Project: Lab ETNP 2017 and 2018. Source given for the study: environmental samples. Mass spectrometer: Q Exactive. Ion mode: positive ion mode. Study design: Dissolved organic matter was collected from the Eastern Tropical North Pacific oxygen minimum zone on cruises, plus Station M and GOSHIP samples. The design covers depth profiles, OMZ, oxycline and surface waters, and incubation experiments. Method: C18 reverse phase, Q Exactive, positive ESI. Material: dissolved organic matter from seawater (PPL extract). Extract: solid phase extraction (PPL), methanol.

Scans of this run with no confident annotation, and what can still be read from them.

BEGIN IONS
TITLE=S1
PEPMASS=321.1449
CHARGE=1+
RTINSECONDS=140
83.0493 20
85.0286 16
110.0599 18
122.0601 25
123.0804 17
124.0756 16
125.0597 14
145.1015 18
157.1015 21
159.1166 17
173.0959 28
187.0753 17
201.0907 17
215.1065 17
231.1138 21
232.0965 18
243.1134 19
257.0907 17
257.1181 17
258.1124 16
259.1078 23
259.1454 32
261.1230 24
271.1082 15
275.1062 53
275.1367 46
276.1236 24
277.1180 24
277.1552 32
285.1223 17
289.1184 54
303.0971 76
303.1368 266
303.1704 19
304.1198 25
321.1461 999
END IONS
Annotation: The ion is C16H21N2O5+.

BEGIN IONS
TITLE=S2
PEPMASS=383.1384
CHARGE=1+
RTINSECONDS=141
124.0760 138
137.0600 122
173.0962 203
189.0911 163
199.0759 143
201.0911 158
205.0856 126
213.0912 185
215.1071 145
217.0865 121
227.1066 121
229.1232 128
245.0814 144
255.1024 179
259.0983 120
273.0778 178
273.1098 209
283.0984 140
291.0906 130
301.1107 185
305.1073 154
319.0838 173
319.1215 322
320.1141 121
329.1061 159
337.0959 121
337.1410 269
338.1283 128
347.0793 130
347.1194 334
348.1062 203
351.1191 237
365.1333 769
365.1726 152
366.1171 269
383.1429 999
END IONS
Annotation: Probably not a sample metabolite as such: calcium adduct ion, CaC12H29N3O6S+. This scan alone may not settle the call. Estimated probability 0.67.

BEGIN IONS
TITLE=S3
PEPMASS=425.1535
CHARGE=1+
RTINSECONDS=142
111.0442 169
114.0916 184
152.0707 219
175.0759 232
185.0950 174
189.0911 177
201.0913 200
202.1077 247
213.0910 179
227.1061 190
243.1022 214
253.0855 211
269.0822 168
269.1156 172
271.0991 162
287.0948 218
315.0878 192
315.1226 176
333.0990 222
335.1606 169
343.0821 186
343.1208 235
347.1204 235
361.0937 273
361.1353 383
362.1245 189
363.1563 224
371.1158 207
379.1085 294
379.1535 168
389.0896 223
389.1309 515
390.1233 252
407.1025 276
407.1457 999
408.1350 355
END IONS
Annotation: Small ions: 152.0707 C8H10NO2+, 114.0916 C6H12NO+, 111.0442 C6H7O2+.

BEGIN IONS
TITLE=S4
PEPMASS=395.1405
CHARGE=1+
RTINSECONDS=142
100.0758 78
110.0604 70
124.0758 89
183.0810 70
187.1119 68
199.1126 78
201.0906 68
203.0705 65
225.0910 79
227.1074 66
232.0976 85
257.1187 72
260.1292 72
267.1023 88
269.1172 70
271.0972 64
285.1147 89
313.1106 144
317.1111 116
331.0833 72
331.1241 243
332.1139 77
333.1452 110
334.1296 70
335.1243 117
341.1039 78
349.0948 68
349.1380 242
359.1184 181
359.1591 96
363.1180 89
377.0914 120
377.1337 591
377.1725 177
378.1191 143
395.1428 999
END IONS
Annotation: Mass differences fit 2 H2O to 359.1184, CH2O2 + H2O to 331.1241. Small ions: 124.0758 C7H10NO+, 110.0604 C6H8NO+, 100.0758 C5H10NO+.

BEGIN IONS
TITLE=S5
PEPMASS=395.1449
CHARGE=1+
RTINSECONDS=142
100.0760 90 C5H10NO+
111.0443 100 C6H7O2+
114.0915 117 C6H12NO+
124.0754 89 C7H10NO+
159.0807 106 C11H11O+
161.0597 98 C10H9O2+
173.0965 96 C12H13O+
175.0759 96 C11H11O2+
185.0954 123 C13H13O+
211.0758 105 C14H11O2+ (loss of C4H12N2O6)
213.0914 107 C14H13O2+ (loss of C4H10N2O6)
229.0863 102 C14H13O3+ (loss of C4H10N2O5)
241.0860 90 C15H13O3+ (loss of C3H10N2O5)
241.1230 90 C16H17O2+ (loss of C2H6N2O6)
259.0962 96 C15H15O4+ (loss of C3H8N2O4)
267.1020 93 C17H15O3+ (loss of CH8N2O5)
271.0991 110
285.0772 107
285.1148 119
313.1097 143
317.1109 149 C13H19NO8+•
331.0851 140
331.1232 271
333.1449 120 C17H21N2O5+ (loss of CH2O3)
335.1252 131 C16H19N2O6+ (loss of C2H4O2)
349.0981 99
349.1391 247 C17H21N2O6+ (loss of CH2O2)
350.1266 93
359.1210 264
363.1188 138 C17H19N2O7+ (loss of CH4O)
377.0920 139
377.1345 783 C18H21N2O7+ (loss of H2O)
377.1732 263
378.1183 189 C18H20NO8+ (loss of NH3)
378.1641 112
395.1430 999 precursor
END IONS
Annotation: Tentative composition C18H23N2O8+. This scan alone may not settle the call. Estimated probability 0.87.

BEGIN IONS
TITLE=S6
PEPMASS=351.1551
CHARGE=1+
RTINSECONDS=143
83.0493 23 C5H7O+
86.0601 20 C4H8NO+
95.0493 22 C6H7O+
97.0650 31 C6H9O+
109.0649 24 C7H9O+
119.0861 21 C9H11+
123.0805 24
124.0760 24 C7H10NO+
125.0599 31 C7H9O2+
128.0708 25 C6H10NO2+
152.0709 22 C8H10NO2+ (loss of C9H13NO4)
165.0907 40 C10H13O2+ (loss of C7H10N2O4)
173.0964 30 C12H13O+ (loss of C5H10N2O5)
185.0965 21 C13H13O+ (loss of C4H10N2O5)
189.0912 29 C12H13O2+ (loss of C5H10N2O4)
199.0754 23 C13H11O2+ (loss of C4H12N2O4)
199.1120 22 C14H15O+ (loss of C3H8N2O5)
202.1070 22 C9H16NO4+ (loss of C8H7NO2)
227.1073 23 C15H15O2+ (loss of C2H8N2O4)
231.1031 22
287.0979 38
287.1326 34
289.1180 24 C15H17N2O4+ (loss of C2H6O2)
289.1544 32 C16H21N2O3+ (loss of CH2O3)
291.1352 28 C15H19N2O4+ (loss of C2H4O2)
305.1132 65 C15H17N2O5+ (loss of C2H6O)
305.1457 57
307.1666 24 C16H23N2O4+ (loss of CO2)
310.1304 22
315.0932 30
315.1309 34
319.1284 65 C16H19N2O5+ (loss of CH4O)
333.1068 144
333.1449 200 C17H21N2O5+ (loss of H2O)
334.1327 42
351.1567 999 precursor
END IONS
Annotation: Tentative composition C17H23N2O6+. This scan alone may not settle the call. Estimated probability 0.83.

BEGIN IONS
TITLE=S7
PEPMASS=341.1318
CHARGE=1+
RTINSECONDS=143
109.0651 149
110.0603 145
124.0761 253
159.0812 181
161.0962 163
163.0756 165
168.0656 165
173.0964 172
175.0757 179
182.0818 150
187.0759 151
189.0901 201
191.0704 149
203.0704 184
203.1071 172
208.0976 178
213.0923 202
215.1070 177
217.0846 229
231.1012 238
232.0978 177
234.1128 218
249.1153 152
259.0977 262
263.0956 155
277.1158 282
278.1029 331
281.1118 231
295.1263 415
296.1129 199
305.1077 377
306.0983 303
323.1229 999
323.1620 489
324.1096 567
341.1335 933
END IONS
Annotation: Mass differences fit CH2O2 to 295.1263, C2H4O2 to 281.1118, CH2O2 + H2O to 277.1158. Small ions: 168.0656 C8H10NO3+, 124.0761 C7H10NO+, 110.0603 C6H8NO+, 109.0651 C7H9O+.

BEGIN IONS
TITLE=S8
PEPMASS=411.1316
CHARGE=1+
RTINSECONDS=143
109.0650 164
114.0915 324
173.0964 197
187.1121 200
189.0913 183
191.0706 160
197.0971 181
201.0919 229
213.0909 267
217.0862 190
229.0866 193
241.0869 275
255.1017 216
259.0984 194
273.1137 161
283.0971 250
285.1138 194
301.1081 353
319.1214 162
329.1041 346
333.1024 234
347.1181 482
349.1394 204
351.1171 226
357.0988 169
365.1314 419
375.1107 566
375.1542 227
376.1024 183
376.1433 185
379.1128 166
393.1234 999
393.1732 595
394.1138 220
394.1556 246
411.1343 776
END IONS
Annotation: Mass differences fit HCl to 375.1542, 2 H2O to 375.1107, 3 H2O to 357.0988. Small ions: 114.0915 C6H12NO+, 109.0650 C7H9O+.

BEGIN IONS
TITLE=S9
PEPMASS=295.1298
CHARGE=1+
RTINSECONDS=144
86.0967 83 C5H12N+
107.0854 46 C8H11+ (loss of C6H8N2O5)
110.0602 45 C6H8NO+ (loss of C8H11NO4)
115.0756 45 C6H11O2+ (loss of C8H8N2O3)
123.0805 55
124.0759 83 C7H10NO+ (loss of C7H9NO4)
133.1015 43 C10H13+ (loss of C4H6N2O5)
136.0757 52 C8H10NO+ (loss of C6H9NO4)
145.1010 38 C11H13+ (loss of C3H6N2O5)
147.0804 40 C10H11O+ (loss of C4H8N2O4)
155.0706 41 C8H11O3+ (loss of C6H8N2O2)
159.0808 47 C11H11O+ (loss of C3H8N2O4)
161.0964 42 C11H13O+ (loss of C3H6N2O4)
175.1124 40 C12H15O+ (loss of C2H4N2O4)
188.1073 49 C12H14NO+ (loss of C2H5NO4)
189.0902 54 C12H13O2+ (loss of C2H6N2O3)
192.1017 38 C11H14NO2+ (loss of C3H5NO3)
203.1073 40 C13H15O2+ (loss of CH4N2O3)
204.1009 51
206.1289 72
221.1291 43 C12H17N2O2+ (loss of C2H2O3)
231.1124 87 C13H15N2O2+ (loss of CH2O2 + H2O)
232.0969 70 C13H14NO3+ (loss of CH5NO2)
233.1300 64
234.1126 41 C13H16NO3+ (loss of CH3NO2)
235.1093 71
249.1251 187
250.1072 90 C13H16NO4+ (loss of CH3NO)
251.1397 52 C13H19N2O3+ (loss of CO2)
259.1060 41
263.1029 56 C13H15N2O4+ (loss of CH4O)
277.0820 39
277.1191 453 C14H17N2O4+ (loss of H2O)
277.1560 138
278.1030 104 C14H16NO5+ (loss of NH3)
295.1302 999 precursor
END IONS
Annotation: C14H19N2O5+; most likely C14H18N2O5 as [M+H]+. No structure assigned. Estimated probability 0.77.

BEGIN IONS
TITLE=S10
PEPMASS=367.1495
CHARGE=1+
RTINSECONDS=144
111.0440 154 C6H7O2+
135.0807 58 C9H11O+
143.0858 64 C11H11+
145.1016 65 C11H13+
171.0808 67 C12H11O+ (loss of C5H12N2O6)
173.0968 62 C12H13O+ (loss of C5H10N2O6)
175.1154 77
185.0965 65 C13H13O+ (loss of C4H10N2O6)
187.0756 58 C12H11O2+ (loss of C5H12N2O5)
189.0917 77 C12H13O2+ (loss of C5H10N2O5)
197.0964 70 C14H13O+ (loss of C3H10N2O6)
201.0914 84 C13H13O2+ (loss of C4H10N2O5)
215.1048 84
229.0873 66
243.1031 66
257.1193 75
275.0984 97
285.0785 61
285.1141 78
289.1149 81 C12H19NO7+•
303.0899 149
303.1293 178
304.1200 73
307.1287 94 C15H19N2O5+ (loss of C2H4O2)
313.1100 60
317.1148 63
321.1039 114
321.1442 132 C16H21N2O5+ (loss of CH2O2)
323.1612 61 C16H23N2O5+ (loss of CO2)
331.1257 173
335.1253 102 C16H19N2O6+ (loss of CH4O)
349.0999 207
349.1393 473 C17H21N2O6+ (loss of H2O)
349.1765 87
350.1235 120 C17H20NO7+ (loss of NH3)
367.1506 999 precursor
END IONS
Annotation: The ion is C17H23N2O7+. This scan alone may not settle the call. Estimated probability 0.95.

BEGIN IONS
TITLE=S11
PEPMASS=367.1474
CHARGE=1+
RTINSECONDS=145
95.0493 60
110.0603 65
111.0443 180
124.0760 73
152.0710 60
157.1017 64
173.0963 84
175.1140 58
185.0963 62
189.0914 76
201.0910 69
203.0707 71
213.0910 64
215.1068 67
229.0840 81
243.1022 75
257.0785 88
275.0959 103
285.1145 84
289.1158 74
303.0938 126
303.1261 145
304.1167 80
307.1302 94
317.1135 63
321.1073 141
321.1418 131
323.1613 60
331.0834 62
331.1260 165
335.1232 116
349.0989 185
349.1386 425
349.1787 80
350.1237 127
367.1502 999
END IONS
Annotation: Mass differences fit 2 H2O to 331.1260, CH2O2 to 321.1418. Small ions: 157.1017 C12H13+, 152.0710 C8H10NO2+, 124.0760 C7H10NO+, 111.0443 C6H7O2+, 110.0603 C6H8NO+, 95.0493 C6H7O+.

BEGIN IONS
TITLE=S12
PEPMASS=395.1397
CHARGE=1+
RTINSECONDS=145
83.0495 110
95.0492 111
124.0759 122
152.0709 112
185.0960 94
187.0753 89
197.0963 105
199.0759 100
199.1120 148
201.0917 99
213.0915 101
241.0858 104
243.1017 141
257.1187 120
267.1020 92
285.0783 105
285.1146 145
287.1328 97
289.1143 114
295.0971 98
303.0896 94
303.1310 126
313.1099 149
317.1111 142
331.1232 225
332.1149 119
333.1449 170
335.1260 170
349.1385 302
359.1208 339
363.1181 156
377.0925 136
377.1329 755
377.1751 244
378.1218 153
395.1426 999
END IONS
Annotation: Mass differences fit CH2O2 + H2O to 331.1232. Small ions: 152.0709 C8H10NO2+, 124.0759 C7H10NO+, 95.0492 C6H7O+, 83.0495 C5H7O+.

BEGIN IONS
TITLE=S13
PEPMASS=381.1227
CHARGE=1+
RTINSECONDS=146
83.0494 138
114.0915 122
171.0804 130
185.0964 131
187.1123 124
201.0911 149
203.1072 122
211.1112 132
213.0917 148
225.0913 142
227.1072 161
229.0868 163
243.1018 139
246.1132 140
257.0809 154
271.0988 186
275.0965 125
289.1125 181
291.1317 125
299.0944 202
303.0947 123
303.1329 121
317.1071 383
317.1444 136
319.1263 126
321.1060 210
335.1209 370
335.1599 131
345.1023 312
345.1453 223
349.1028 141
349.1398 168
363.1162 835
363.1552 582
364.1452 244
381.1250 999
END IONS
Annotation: Mass differences fit HCl to 345.1453, 2 H2O to 345.1023, CH2O2 + H2O to 317.1071. Small ions: 114.0915 C6H12NO+, 83.0494 C5H7O+.

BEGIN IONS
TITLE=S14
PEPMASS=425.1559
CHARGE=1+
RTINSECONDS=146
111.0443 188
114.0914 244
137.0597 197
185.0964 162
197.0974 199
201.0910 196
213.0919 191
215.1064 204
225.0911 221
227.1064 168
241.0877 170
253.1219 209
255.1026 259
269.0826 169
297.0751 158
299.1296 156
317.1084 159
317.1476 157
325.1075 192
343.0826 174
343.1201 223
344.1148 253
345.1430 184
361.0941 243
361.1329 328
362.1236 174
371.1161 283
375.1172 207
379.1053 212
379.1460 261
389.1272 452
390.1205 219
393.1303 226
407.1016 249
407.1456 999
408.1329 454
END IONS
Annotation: Mass differences fit H2O to 407.1456, CH4O to 393.1303. Small ions: 114.0914 C6H12NO+, 111.0443 C6H7O2+.

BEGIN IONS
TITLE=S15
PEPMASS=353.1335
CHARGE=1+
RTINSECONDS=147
110.0602 76 C6H8NO+
124.0761 77 C7H10NO+
143.0859 86 C11H11+
145.1014 77 C11H13+
157.1014 107 C12H13+ (loss of C4H8N2O7)
159.0811 84 C11H11O+ (loss of C5H10N2O6)
173.0968 107 C12H13O+ (loss of C4H8N2O6)
187.0755 91 C12H11O2+ (loss of C4H10N2O5)
197.0968 89 C14H13O+ (loss of C2H8N2O6)
199.1123 91 C14H15O+ (loss of C2H6N2O6)
201.0911 108 C13H13O2+ (loss of C3H8N2O5)
204.1027 83 C12H14NO2+ (loss of C4H7NO5)
215.1076 96 C14H15O2+ (loss of C2H6N2O5)
227.1071 76 C15H15O2+ (loss of CH6N2O5)
229.0865 83 C14H13O3+ (loss of C2H8N2O4)
243.0995 101
246.1127 122 C14H16NO3+ (loss of C2H5NO4)
247.0985 85
261.1151 87
271.0974 125
275.0992 106 C11H17NO7+•
289.1146 212 C12H19NO7+•
290.1033 97 C15H16NO5+ (loss of CH5NO2)
291.1346 119 C15H19N2O4+ (loss of CH2O3)
293.1127 169 C14H17N2O5+ (loss of C2H4O2)
307.1259 229
308.1147 94
317.1089 193
317.1448 77
321.1086 171 C15H17N2O6+ (loss of CH4O)
321.1461 84
335.1230 691 C16H19N2O6+ (loss of H2O)
335.1612 351
336.1087 188 C16H18NO7+ (loss of NH3)
336.1501 112
353.1336 999 precursor
END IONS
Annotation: Tentative composition C16H21N2O7+. This scan alone may not settle the call. Estimated probability 0.83.
